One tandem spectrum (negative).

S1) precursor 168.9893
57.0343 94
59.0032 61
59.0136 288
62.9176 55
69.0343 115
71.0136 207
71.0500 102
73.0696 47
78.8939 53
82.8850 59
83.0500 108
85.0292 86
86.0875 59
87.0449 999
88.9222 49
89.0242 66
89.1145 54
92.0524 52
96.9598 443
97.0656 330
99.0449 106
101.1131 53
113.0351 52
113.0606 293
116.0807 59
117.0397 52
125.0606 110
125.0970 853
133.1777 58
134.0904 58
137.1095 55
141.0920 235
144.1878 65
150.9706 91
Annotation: Small ions: 89.0242 C3H5O3-, 85.0292 C4H5O2-, 71.0136 C3H3O2-, 59.0136 C2H3O2-, 57.0343 C3H5O-. No formula scored well. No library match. Observed at 14.8 min. Energy setting: 25.

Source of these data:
Organism or sample type: Mus musculus
Instrument: Thermo Scientific Orbitrap Fusion
Sample: material: liver; method: hexose and pentose phosphate analysis with 13C yeast extract standard; chromatography: Reversed phase; Acquity Premier HSS T3 column with VanGuard FIT (150 x 2.1 mm, 1.8 µm)
Data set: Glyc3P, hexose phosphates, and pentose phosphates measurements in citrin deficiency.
